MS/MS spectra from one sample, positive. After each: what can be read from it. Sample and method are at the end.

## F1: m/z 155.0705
67.0546	148	C5H7+ (loss of C3H4O3)
72.9375	156
95.0492	999	C6H7O+ (loss of C2H4O2)
95.0857	149
97.0649	232	C6H9O+ (loss of C2H2O2)
113.1075	784
113.9640	267
114.0915	146
127.0757	188	C7H11O2+ (loss of CO)
155.0705	332	C8H11O3+ precursor
Best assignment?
C8H11O3+; most likely C8H10O3 as [M+H]+. No structure assigned. Eluted at 331 s.

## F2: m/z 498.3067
187.1486	398	C14H19+
243.1382	316	C16H19O2+
309.1851	357
315.2321	999	C21H31O2+
327.1958	367
369.2064	361	C23H29O4+
375.2533	650	C23H35O4+
385.2377	314	C24H33O4+
387.2169	329	C23H31O5+
445.2588	292	C26H37O6+ (loss of 2 H2O + NH3)
Best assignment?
C26H44NO8+; most likely C26H40O8 as [M+NH4]+. No structure assigned. Eluted at 207 s.

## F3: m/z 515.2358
238.1028	168	C16H13FN+
306.1287	79
320.1447	250
338.1553	415
339.1589	89
380.2023	999
381.2055	274
394.1815	108
406.1815	316
407.1849	90
Identity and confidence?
C31H32FN2O4+; most likely C31H31FN2O4 as [M+H]+. No structure assigned. Eluted at 317 s.
Possible structures for C31H31FN2O4 [M+H]+ (probability): CC(C)c1c(C(=O)Nc2ccc(O)cc2)c(-c2ccccc2)c(-c2ccc(F)cc2)n1CCCCC(=O)O (in silico), p=0.16; not listed, p=0.84

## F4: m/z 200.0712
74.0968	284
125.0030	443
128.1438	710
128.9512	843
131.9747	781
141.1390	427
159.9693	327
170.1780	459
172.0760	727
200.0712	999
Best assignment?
Precursor loses CO to 172.0760. No formula scored well. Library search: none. Eluted at 217 s.

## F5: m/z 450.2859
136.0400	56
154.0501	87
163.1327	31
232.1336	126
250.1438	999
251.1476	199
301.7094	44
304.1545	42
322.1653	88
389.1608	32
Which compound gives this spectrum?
Ranked ion formulas (unconfirmed): C25H40NO6+ 0.76. Assuming C25H40NO6+: peaks explained: 322.1653 C17H24NO5+, 304.1545 C17H22NO4+, 250.1438 C14H20NO3+, 232.1336 C14H18NO2+, 154.0501 C7H8NO3+, 136.0400 C7H6NO2+. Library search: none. Eluted at 275 s.

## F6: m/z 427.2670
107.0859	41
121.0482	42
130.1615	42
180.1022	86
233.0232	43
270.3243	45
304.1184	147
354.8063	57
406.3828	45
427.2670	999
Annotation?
Composition C21H40NaO7+; not identified further. Another ion of the same compound would help confirm this. Eluted at 225 s.

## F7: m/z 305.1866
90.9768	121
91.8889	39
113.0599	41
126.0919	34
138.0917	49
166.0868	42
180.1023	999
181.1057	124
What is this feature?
Ranked ion formulas (unconfirmed): C17H25N2O3+ 0.20. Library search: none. Eluted at 210 s.

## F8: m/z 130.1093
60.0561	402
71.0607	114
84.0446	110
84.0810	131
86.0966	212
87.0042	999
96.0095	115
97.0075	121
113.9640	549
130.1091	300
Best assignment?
C4H12N5+; most likely C4H11N5 as [M+H]+. No structure assigned. Much of the strong signal is not assigned to this ion. Eluted at 194 s.

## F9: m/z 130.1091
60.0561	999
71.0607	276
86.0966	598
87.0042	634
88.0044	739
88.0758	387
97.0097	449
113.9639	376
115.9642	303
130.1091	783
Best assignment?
Best ion formula, uncertain: C4H12N5+. Eluted at 324 s.

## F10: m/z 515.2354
108.0445	95	C6H6NO+
238.1028	168	C16H13FN+
320.1447	203
321.1479	40
338.1551	451
339.1588	106
380.2021	999
381.2055	243
406.1815	132
515.2353	48	C31H32FN2O4+ precursor
Identity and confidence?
C31H32FN2O4+; most likely C31H31FN2O4 as [M+H]+. No structure assigned. Eluted at 283 s.
Possible structures for C31H31FN2O4 [M+H]+ (probability): CC(C)c1c(C(=O)Nc2ccc(O)cc2)c(-c2ccccc2)c(-c2ccc(F)cc2)n1CCCCC(=O)O (in silico), p=0.16; not listed, p=0.84

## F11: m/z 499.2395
90.9767	66
238.1027	140	C16H13FN+
320.1447	200
338.1553	415
339.1585	82
380.2023	999
381.2056	236
406.1816	175
407.1842	59
499.2392	61	C31H32FN2O3+ precursor
What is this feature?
Likely CC(C)c1c(C(=O)Nc2ccccc2)c(-c2ccccc2)c(-c2ccc(F)cc2)n1CCCCC(=O)O (C31H31FN2O3, [M+H]+). Class: Pyrroles. Eluted at 324 s.
Possible structures for C31H31FN2O3 [M+H]+ (probability): CC(C)c1c(C(=O)Nc2ccccc2)c(-c2ccccc2)c(-c2ccc(F)cc2)n1CCCCC(=O)O, p=0.74; not listed, p=0.26

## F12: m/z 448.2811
168.1025	139	C9H14NO2+
180.1022	999	C10H14NO2+
238.1227	492	C16H16NO+
251.1601	92	C10H23N2O5+
287.1754	96	C17H23N2O2+
305.1866	215	C17H25N2O3+
387.0237	84
390.9787	87
430.2708	119	C24H36N3O4+ (loss of H2O)
Which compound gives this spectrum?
Best ion formula, uncertain: C24H38N3O5+. Eluted at 224 s.

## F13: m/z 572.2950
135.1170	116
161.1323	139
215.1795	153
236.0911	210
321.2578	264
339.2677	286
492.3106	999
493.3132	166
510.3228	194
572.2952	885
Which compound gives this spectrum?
Low-mass fragments fit 161.1323 C12H17+, 135.1170 C10H15+. No formula scored well. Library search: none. Eluted at 305 s.

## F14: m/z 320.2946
55.0548	12	C4H7+
69.0703	25	C5H9+
80.0497	166	C5H6N+
81.0702	12	C6H9+
90.9768	12
95.0856	14	C7H11+
121.1018	14	C9H13+
179.0498	12
223.8304	13
320.2950	999	C21H38NO+ precursor
What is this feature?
C21H38NO+; most likely C21H38NO as [M]+. No structure assigned. Class: Pyridines and derivatives. Eluted at 253 s.
Possible structures for C21H38NO [M]+ (probability): 16-pyridin-1-ium-1-ylhexadecan-1-ol, OCCCCCCCCCCCCCCCC[n+]1ccccc1, p=0.16; not listed, p=0.84

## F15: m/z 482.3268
145.1013	496	C11H13+
149.1324	215	C11H17+
201.1645	143	C15H21+
309.2575	999	C23H33+
310.2611	175
337.2533	198	C24H33O+
355.2631	339	C24H35O2+
356.2661	116
373.2733	120	C24H37O3+
482.3264	193	C30H44NO4+ precursor
Annotation?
C30H44NO4+; most likely C30H43NO4 as [M+H]+. No structure assigned. Class: Steroids and steroid derivatives. Eluted at 284 s.
Possible structures for C30H43NO4 [M+H]+ (probability): CC(CCC(=O)Nc1ccccc1O)C1CCC2C3CCC4CC(O)CCC4(C)C3CC(=O)C12C (in silico), p=0.07; CC(CCC(=O)Nc1ccc(O)cc1)C1CCC2C3CCC4CC(O)CCC4(C)C3CC(=O)C12C (in silico), p=0.06; not listed, p=0.87

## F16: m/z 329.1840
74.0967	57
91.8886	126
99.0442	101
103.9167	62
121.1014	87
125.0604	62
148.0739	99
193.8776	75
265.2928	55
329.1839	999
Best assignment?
Best ion formula, uncertain: C17H26N2NaO3+. Another ion of the same compound would help confirm this. Eluted at 219 s.

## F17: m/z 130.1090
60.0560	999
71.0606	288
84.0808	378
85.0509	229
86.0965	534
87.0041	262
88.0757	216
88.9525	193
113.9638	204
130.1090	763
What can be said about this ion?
C4H12N5+; most likely C4H11N5 as [M+H]+. No structure assigned. Eluted at 255 s.

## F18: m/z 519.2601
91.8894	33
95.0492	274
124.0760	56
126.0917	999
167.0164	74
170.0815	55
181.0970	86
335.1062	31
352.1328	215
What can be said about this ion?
Best ion formula, uncertain: C28H39O9+. Another ion of the same compound would help confirm this. Much of the strong signal is not assigned to this ion. Eluted at 235 s.

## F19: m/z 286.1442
69.0702	90	C5H9+
82.9450	130
91.8894	169
109.1016	107	C8H13+
112.0759	105	C6H10NO+ (piece *C(=O)N1CCCCC1)
135.0445	208	C8H7O2+
171.0441	89	C11H7O2+
201.0552	999	C12H9O3+ (piece *C(=O)C=CC=Cc1ccc2c(c1)OCO2)
202.0585	204
286.1443	868	C17H20NO3+ precursor
Best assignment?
Likely Piperine, O=C(C=CC=Cc1ccc2c(c1)OCO2)N1CCCCC1 (C17H19NO3, [M+H]+). Class: Benzodioxoles. Eluted at 277 s.
Possible structures for C17H19NO3 [M+H]+ (probability): Piperine, O=C(C=CC=Cc1ccc2c(c1)OCO2)N1CCCCC1, p=0.70; not listed, p=0.30

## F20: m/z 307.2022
83.0857	42	C6H11+
122.0967	326	C8H12N+
126.0915	67	C7H12NO+
164.1073	105	C10H14NO+
182.1181	999	C10H16NO2+
183.1214	121
247.1806	180	C15H23N2O+ (loss of C2H4O2)
307.2018	122	C17H27N2O3+ precursor
What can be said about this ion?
Best ion formula, uncertain: C17H27N2O3+. Eluted at 219 s.

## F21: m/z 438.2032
97.0649	71	C6H9O+
99.0442	168	C5H7O2+
155.0705	163	C8H11O3+
197.1546	141	C12H21O2+
204.1753	88	C14H22N+
243.1493	999	C15H19N2O+
244.1528	124
285.1605	75	C17H21N2O2+
420.1917	109	C24H26N3O4+ (loss of H2O)
438.2024	91	C24H28N3O5+ precursor
Which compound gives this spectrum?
Best ion formula, uncertain: C24H28N3O5+. Eluted at 251 s.

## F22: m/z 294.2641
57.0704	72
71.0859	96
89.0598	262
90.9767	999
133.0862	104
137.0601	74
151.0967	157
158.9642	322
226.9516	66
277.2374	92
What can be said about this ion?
C15H36NO4+; most likely C15H32O4 as [M+NH4]+. No structure assigned. Much of the strong signal is not assigned to this ion. Eluted at 302 s.

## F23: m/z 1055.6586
121.1013	166	C9H13+
135.1170	182	C10H15+
161.1325	170	C12H17+
215.1790	221	C16H23+
236.0916	270	C12H14NO4+
321.2574	240	C24H33+
339.2683	481	C24H35O+
492.3108	999	C31H42NO4+
493.3123	277
510.3218	199	C31H44NO5+
Identity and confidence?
Best ion formula, uncertain: C62H91N2O12+. Class: Steroids and steroid derivatives. Eluted at 306 s.
Possible structures for C31H45NO6 [2M+H]+ (probability): CC(CCC(=O)Nc1ccc(O)c(C(=O)O)c1)C1CCC2C3CCC4CC(O)CCC4(C)C3CC(O)C12C (in silico), p=0.12; CC(CCC(=O)Nc1ccc(O)c(C(=O)O)c1)C1CCC2C3C(O)CC4CC(O)CCC4(C)C3CCC12C, p=0.06; CC(CCC(=O)c1ccc(O)c(C(=O)O)c1N)C1CCC2C3C(O)CC4CC(O)CCC4(C)C3CCC12C, p=0.04; not listed, p=0.78

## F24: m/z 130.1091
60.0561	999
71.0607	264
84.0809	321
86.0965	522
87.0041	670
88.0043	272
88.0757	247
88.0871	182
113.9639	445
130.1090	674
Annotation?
C4H12N5+; most likely C4H11N5 as [M+H]+. No structure assigned. Eluted at 276 s.

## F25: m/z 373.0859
90.9768	60
91.8881	36
91.8906	34
132.0448	50	C8H6NO+
150.0553	999	C8H8NO2+ (piece *CCc1ccc(C(=O)O)cn1)
151.0584	88
170.0602	40	C11H8NO+
313.1081	67	C18H17O5+ (loss of N2S)
355.1186	77
373.0858	554	C18H17N2O5S+ precursor
Best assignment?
Likely O=C1NC(=O)C(Cc2ccc(OCCc3ccc(C(=O)O)cn3)cc2)S1 (C18H16N2O5S, [M+H]+). Class: Phenol ethers. Eluted at 197 s.
Possible structures for C18H16N2O5S [M+H]+ (probability): O=C1NC(=O)C(Cc2ccc(OCCc3ccc(C(=O)O)cn3)cc2)S1, p=0.75; not listed, p=0.25

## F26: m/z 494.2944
89.0598	82
180.1024	76	C10H14NO2+
285.1080	68
285.1244	61
396.3269	245	C27H42NO+ (loss of H2O4S)
397.3300	136
414.3370	999	C27H44NO2+ (loss of SO3)
415.3418	295
486.6943	60
494.2930	153	C27H44NO5S+ precursor
Identity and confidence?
C27H44NO5S+; most likely C27H43NO5S as [M+H]+. No structure assigned. Eluted at 211 s.

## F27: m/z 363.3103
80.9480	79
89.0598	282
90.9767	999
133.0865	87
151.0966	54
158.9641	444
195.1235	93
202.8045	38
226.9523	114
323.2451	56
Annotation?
Best ion formula, uncertain: C20H43O5+. Much of the strong signal is not assigned to this ion. Eluted at 359 s.

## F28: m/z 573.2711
91.8893	71
123.0445	61	C7H7O2+
130.0656	999	C9H8N+
131.0690	116
141.0550	63	C7H9O3+
180.1021	55	C10H14NO2+
319.1283	65	C16H19N2O5+
426.2037	92	C23H28N3O5+
444.2132	317	C23H30N3O6+
445.2165	104
What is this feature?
Best ion formula, uncertain: C32H37N4O6+. Eluted at 209 s.

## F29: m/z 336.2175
57.0704	91	C4H9+
71.0858	75	C5H11+
83.0857	65	C6H11+
95.0856	62	C7H11+
109.1015	68	C8H13+
136.0397	738	C7H6NO2+
151.0968	61	C6H15O4+
154.0501	107	C7H8NO3+
318.2070	172	C19H28NO3+ (loss of H2O)
336.2172	999	C19H30NO4+ precursor
Which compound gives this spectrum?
[M+H]+ of C19H29NO4; a weak lead is 5-(dodecanoylamino)-2-hydroxybenzoic acid, CCCCCCCCCCCC(=O)Nc1ccc(O)c(C(=O)O)c1 or something close to it. Class: Benzene and substituted derivatives. Eluted at 345 s.
Possible structures for C19H29NO4 [M+H]+ (probability): 5-(dodecanoylamino)-2-hydroxybenzoic acid, CCCCCCCCCCCC(=O)Nc1ccc(O)c(C(=O)O)c1, p=0.61; not listed, p=0.39

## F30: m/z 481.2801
95.0856	392	C7H11+
145.1016	417	C11H13+
161.1326	360	C12H17+
187.1486	604	C14H19+
243.1382	396	C16H19O2+
309.1852	443
315.2322	999	C21H31O2+
327.1958	384
369.2064	348	C23H29O4+
375.2533	487	C23H35O4+
What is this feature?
Best ion formula, uncertain: C26H41O8+. Eluted at 208 s.

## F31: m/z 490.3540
70.0655	161	C4H8N+
91.8893	116
255.2113	288	C19H27+
273.2216	537	C19H29O+
274.2254	125
383.2953	213	C26H39O2+
412.3216	222	C27H42NO2+ (loss of C2H6O3)
430.3319	999	C27H44NO3+ (loss of C2H4O2)
431.3342	366
490.3531	553	C29H48NO5+ precursor
Which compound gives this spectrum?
C29H48NO5+; most likely C29H47NO5 as [M+H]+. No structure assigned. Class: Steroids and steroid derivatives. Eluted at 239 s.
Possible structures for C29H47NO5 [M+H]+ (probability): CC(=O)OC1CC(CO)CNC12OC1CC3C4CCC5CC(O)CCC5(C)C4CCC3(C)C1C2C (in silico), p=0.15; CC(=O)OC1CCC2(C)C(CCC3C2CCC2(C)C3CC3OC4(NCC(CO)CC4O)C(C)C32)C1 (in silico), p=0.03; not listed, p=0.82

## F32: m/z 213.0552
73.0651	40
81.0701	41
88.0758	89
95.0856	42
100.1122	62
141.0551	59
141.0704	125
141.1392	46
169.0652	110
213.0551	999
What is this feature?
Precursor loses CO2 to 169.0652. Low-mass fragments fit 141.0704 C11H9+, 88.0758 C4H10NO+, 73.0651 C4H9O+. No formula scored well. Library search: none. Eluted at 236 s.

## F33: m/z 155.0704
67.0546	100	C5H7+ (loss of C3H4O3)
71.0496	92	C4H7O+ (loss of C4H4O2)
95.0492	999	C6H7O+ (loss of C2H4O2)
97.0649	184	C6H9O+ (loss of C2H2O2)
113.1075	376
113.9639	165
114.0551	141
125.0601	112	C7H9O2+ (loss of CH2O)
127.0755	235	C7H11O2+ (loss of CO)
155.0704	384	C8H11O3+ precursor
Identity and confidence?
C8H11O3+; most likely C8H10O3 as [M+H]+. No structure assigned. Eluted at 299 s.

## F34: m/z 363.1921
90.9767	213
126.0918	137	C7H12NO+
150.0914	62	C9H12NO+
178.0865	302	C10H12NO2+
179.0900	62
220.0971	999	C12H14NO3+
221.1007	192
238.1079	238	C12H16NO4+
239.1105	61
345.1829	70	C19H25N2O4+ (loss of H2O)
Identity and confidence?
Best ion formula, uncertain: C19H27N2O5+. A better scan would help confirm this. Eluted at 213 s.

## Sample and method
Source: Homo sapiens
MS platform: Q Exactive
Preparation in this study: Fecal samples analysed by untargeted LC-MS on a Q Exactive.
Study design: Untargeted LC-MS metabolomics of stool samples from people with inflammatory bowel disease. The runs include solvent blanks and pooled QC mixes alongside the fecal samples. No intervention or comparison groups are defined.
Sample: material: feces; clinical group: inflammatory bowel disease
Dataset: IBD Stool Samples Metabolomics
MassIVE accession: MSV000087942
